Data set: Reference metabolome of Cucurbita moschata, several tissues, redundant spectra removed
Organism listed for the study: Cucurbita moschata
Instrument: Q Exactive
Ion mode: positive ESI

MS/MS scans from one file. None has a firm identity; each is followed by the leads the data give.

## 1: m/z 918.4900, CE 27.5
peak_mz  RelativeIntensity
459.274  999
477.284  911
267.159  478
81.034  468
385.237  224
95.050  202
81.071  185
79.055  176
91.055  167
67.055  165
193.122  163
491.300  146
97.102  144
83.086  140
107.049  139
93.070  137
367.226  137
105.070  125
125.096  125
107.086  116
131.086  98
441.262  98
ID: Low-mass fragments fit 131.086 C10H11+, 125.096 C8H13O+, 107.086 C8H11+, 107.049 C7H7O+, 105.070 C8H9+, 97.102 C7H13+, 95.050 C6H7O+, 93.070 C7H9+, 91.055 C7H7+, 83.086 C6H11+, 81.071 C6H9+, 81.034 C5H5O+, 79.055 C6H7+.

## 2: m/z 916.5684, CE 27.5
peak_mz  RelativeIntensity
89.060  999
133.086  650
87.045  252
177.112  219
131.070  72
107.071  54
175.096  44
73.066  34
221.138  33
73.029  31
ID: Likely OCCOCCOCCOCCOCCOCCOCCOCCOCCOCCOCCOCCOCCOCCOCCOCCOCCOCCOCCOCCO (C40H82O21, [M+NH4]+). Confidence 0.77.
Fragment ions: 87.045 C4H7O2+; 89.060 C4H9O2+ from *CCOCCO; 107.071 C4H11O3+ from *OCCOCCO; 131.070 C6H11O3+; 133.086 C6H13O3+ from *CCOCCOCCO; 175.096 C8H15O4+; 177.112 C8H17O4+ from *CCOCCOCCOCCO
Candidates for C40H82O21 [M+NH4]+, with the chance of each: OCCOCCOCCOCCOCCOCCOCCOCCOCCOCCOCCOCCOCCOCCOCCOCCOCCOCCOCCOCCO, p=77%; something else, p=23%

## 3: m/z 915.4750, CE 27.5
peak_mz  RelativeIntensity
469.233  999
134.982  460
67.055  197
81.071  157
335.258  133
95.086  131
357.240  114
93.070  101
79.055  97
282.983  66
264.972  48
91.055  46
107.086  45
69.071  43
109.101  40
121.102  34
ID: Low-mass fragments fit 95.086 C7H11+, 93.070 C7H9+, 81.071 C6H9+, 79.055 C6H7+.

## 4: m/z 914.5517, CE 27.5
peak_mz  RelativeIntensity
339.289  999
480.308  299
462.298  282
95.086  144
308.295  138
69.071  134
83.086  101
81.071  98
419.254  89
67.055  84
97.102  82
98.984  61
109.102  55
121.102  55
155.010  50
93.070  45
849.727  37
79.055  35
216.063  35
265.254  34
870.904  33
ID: Low-mass fragments fit 121.102 C9H13+, 109.102 C8H13+, 97.102 C7H13+, 83.086 C6H11+, 81.071 C6H9+, 67.055 C5H7+.

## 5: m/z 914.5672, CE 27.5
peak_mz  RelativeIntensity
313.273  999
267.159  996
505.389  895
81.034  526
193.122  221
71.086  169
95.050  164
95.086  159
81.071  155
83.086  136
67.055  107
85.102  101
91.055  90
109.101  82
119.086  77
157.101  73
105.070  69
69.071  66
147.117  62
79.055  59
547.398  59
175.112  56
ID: Low-mass fragments fit 157.101 C12H13+, 147.117 C11H15+, 119.086 C9H11+, 109.101 C8H13+, 105.070 C8H9+, 95.086 C7H11+, 95.050 C6H7O+, 91.055 C7H7+, 85.102 C6H13+, 83.086 C6H11+, 81.071 C6H9+, 81.034 C5H5O+.

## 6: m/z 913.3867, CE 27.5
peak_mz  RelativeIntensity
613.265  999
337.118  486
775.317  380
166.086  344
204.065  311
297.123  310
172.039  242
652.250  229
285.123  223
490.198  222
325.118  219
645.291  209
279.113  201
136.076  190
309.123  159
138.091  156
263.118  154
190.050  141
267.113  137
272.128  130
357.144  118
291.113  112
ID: Low-mass fragments fit 138.091 C8H12NO+, 136.076 C8H10NO+.

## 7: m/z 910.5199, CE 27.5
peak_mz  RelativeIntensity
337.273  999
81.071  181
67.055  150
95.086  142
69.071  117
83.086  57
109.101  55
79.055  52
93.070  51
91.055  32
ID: Low-mass fragments fit 109.101 C8H13+, 95.086 C7H11+, 93.070 C7H9+, 83.086 C6H11+, 81.071 C6H9+, 79.055 C6H7+.

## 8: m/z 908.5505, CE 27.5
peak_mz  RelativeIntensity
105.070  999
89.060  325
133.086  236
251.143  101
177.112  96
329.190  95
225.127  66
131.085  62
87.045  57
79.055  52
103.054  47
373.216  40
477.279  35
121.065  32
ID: Low-mass fragments fit 133.086 C6H13O3+, 131.085 C10H11+, 105.070 C8H9+, 89.060 C4H9O2+, 87.045 C4H7O2+, 79.055 C6H7+.

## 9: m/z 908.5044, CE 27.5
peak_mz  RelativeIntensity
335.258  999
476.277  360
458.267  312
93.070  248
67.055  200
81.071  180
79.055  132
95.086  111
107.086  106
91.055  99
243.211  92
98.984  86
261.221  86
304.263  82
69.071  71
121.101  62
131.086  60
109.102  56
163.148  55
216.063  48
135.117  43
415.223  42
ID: Low-mass fragments fit 131.086 C10H11+, 121.101 C9H13+, 109.102 C8H13+, 107.086 C8H11+, 95.086 C7H11+, 93.070 C7H9+, 91.055 C7H7+, 81.071 C6H9+, 79.055 C6H7+.

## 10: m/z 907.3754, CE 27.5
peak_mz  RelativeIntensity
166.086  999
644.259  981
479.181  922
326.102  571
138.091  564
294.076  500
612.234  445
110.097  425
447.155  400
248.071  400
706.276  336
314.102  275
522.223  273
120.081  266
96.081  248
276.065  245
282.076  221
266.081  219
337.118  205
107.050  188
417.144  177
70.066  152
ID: Low-mass fragments fit 138.091 C8H12NO+, 120.081 C8H10N+, 110.097 C7H12N+, 107.050 C7H7O+, 96.081 C6H10N+, 70.066 C4H8N+.

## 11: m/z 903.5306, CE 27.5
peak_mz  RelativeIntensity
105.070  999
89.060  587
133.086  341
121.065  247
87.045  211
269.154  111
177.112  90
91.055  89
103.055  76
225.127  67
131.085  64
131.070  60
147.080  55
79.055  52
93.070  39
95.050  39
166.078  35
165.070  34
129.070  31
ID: Low-mass fragments fit 147.080 C10H11O+, 133.086 C6H13O3+, 131.085 C10H11+, 131.070 C6H11O3+, 121.065 C8H9O+, 105.070 C8H9+, 103.055 C8H7+, 91.055 C7H7+, 89.060 C4H9O2+, 87.045 C4H7O2+, 79.055 C6H7+.

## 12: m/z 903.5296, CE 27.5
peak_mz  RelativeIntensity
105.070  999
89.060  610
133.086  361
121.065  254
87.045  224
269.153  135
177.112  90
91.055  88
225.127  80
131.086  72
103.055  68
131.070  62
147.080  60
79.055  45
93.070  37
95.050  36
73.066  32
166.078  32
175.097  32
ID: Low-mass fragments fit 133.086 C6H13O3+, 131.086 C10H11+, 131.070 C6H11O3+, 121.065 C8H9O+, 105.070 C8H9+, 103.055 C8H7+, 91.055 C7H7+, 89.060 C4H9O2+, 87.045 C4H7O2+.

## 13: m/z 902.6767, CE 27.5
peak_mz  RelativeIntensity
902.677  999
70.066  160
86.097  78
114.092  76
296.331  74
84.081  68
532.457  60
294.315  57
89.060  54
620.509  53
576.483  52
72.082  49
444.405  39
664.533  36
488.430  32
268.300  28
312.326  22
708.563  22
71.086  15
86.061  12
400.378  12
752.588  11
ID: Low-mass fragments fit 114.092 C6H12NO+, 89.060 C4H9O2+, 86.097 C5H12N+, 86.061 C4H8NO+, 84.081 C5H10N+.

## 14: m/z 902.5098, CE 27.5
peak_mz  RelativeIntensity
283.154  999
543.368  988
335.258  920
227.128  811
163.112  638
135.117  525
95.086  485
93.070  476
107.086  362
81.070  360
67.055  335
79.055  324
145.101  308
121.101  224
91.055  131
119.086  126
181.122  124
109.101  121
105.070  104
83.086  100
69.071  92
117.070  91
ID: Likely formula C45H72O17 ([M+NH4]+, ion C45H76NO17+). Confidence 0.93.
Fragment ions: 67.055 C5H7+; 69.071 C5H9+; 79.055 C6H7+; 81.070 C6H9+; 83.086 C6H11+; 91.055 C7H7+; 93.070 C7H9+; 95.086 C7H11+; 105.070 C8H9+; 107.086 C8H11+; 109.101 C8H13+; 117.070 C9H9+; 119.086 C9H11+; 121.101 C9H13+; 135.117 C10H15+; 145.101 C11H13+; 163.112 C11H15O+; 181.122 C11H17O2+; 227.128 C12H19O4+

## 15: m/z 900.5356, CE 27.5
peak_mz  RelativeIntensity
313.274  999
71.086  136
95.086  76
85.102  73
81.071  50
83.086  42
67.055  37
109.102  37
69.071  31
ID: Low-mass fragments fit 95.086 C7H11+, 85.102 C6H13+.

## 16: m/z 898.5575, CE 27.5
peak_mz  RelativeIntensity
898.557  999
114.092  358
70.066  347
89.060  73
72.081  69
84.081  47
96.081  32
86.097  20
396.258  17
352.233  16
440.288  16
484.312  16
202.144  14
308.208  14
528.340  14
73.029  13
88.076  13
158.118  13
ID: Low-mass fragments fit 114.092 C6H12NO+, 96.081 C6H10N+, 89.060 C4H9O2+, 86.097 C5H12N+, 84.081 C5H10N+, 72.081 C4H10N+.

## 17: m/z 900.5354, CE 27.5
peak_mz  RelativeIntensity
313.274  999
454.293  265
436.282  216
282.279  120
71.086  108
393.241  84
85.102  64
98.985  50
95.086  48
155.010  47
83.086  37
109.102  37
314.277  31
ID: Low-mass fragments fit 85.102 C6H13+, 71.086 C5H11+.

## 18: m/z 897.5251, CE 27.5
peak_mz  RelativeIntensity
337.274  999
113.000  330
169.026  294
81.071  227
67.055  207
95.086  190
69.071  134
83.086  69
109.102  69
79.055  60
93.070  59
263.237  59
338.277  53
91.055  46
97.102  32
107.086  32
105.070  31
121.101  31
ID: Low-mass fragments fit 109.102 C8H13+, 95.086 C7H11+, 93.070 C7H9+, 83.086 C6H11+, 81.071 C6H9+, 79.055 C6H7+.

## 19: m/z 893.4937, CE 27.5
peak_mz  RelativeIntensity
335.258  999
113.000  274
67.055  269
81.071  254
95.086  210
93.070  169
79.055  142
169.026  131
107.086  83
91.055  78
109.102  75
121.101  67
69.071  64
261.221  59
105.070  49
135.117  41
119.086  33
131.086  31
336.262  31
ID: Tentative composition C44H79O14P2+. Confidence 0.71.
Fragment ions: 67.055 C5H7+; 69.071 C5H9+; 79.055 C6H7+; 81.071 C6H9+; 91.055 C7H7+; 93.070 C7H9+; 95.086 C7H11+; 105.070 C8H9+; 107.086 C8H11+; 109.102 C8H13+; 113.000 CH6O4P+; 121.101 C9H13+; 135.117 C10H15+; 169.026 C4H10O5P+; 261.221 C18H29O+; 335.258 C21H35O3+
Candidates for C22H39O7P [2M+H]+, with the chance of each: CCC=CCC=CCC=CCCCCCCCC(=O)OCC(O)COP(=O)(O)OC (in silico), p=10%; CCC=CCC=CCC=CCCCCCCCC(=O)OC(CO)COP(=O)(O)OC (in silico), p=5%; something else, p=85%

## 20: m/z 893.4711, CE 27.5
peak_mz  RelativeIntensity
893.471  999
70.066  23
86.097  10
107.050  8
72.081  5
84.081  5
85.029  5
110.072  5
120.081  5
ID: Low-mass fragments fit 120.081 C8H10N+, 110.072 C5H8N3+, 107.050 C7H7O+, 86.097 C5H12N+, 85.029 C4H5O2+, 84.081 C5H10N+, 72.081 C4H10N+.

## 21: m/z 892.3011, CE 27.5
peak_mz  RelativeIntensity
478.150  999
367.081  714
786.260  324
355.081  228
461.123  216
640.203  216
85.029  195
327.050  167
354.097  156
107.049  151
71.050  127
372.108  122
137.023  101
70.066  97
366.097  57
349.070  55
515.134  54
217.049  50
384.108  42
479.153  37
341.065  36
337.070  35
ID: Low-mass fragments fit 137.023 C7H5O3+, 107.049 C7H7O+, 85.029 C4H5O2+.

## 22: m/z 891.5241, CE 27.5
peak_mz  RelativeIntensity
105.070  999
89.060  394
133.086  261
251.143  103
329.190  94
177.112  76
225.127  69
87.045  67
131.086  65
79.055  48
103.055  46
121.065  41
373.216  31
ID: Low-mass fragments fit 133.086 C6H13O3+, 131.086 C10H11+, 105.070 C8H9+, 89.060 C4H9O2+, 87.045 C4H7O2+.
